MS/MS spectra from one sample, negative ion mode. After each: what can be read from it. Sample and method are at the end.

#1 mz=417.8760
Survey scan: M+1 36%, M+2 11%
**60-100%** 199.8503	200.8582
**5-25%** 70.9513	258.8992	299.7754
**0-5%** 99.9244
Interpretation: Likely inorganic or metal-containing ion. (p = 0.80). It comes off at 40.6 min. CE 21.5.

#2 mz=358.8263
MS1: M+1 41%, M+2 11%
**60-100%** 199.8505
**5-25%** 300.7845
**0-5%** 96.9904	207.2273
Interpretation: Likely inorganic or metal-containing ion. (p = 0.65). It comes off at 40.7 min. CE 21.5.

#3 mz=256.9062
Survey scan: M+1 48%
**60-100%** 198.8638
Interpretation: Likely inorganic or metal-containing ion. This scan alone may not settle the call. (p = 0.78). It comes off at 40.6 min. CE 21.5.

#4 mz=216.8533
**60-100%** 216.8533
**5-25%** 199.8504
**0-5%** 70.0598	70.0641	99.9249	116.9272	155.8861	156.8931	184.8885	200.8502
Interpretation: Likely inorganic or metal-containing ion. (p = 0.80). It comes off at 40.6 min. CE 21.5.

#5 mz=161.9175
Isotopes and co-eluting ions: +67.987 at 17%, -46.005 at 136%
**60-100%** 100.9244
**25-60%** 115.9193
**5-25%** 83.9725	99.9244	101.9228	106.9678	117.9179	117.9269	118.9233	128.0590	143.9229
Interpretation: Likely inorganic or metal-containing ion. (p = 0.80). It comes off at 40.6 min. CE 21.5.

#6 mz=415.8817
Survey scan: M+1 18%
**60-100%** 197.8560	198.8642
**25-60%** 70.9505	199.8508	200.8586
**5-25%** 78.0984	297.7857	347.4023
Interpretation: Likely inorganic or metal-containing ion. (p = 0.80). It comes off at 40.6 min. CE 21.5.

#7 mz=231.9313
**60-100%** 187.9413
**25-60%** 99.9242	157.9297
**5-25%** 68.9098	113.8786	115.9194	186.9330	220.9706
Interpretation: Likely inorganic or metal-containing ion. (p = 0.80). It comes off at 40.6 min. CE 21.5.

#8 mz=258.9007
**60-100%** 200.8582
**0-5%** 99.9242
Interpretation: Likely inorganic or metal-containing ion. This scan alone may not settle the call. (p = 0.78). It comes off at 40.6 min. CE 21.5.

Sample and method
Sample origin: Solanum lycopersicum
Acquired on: Thermo Q Exactive Plus Orbitrap
Run details: extract: isopropanol/chloroform/methanol lipid extraction; treatment: hypoxia (48 h waterlogging); strain: Moneymaker; method: C30 reversed phase, negative mode; material: roots; chromatography: Reversed phase; Thermo Accucore C30 (150 x 2.1mm,2.6um)
Study: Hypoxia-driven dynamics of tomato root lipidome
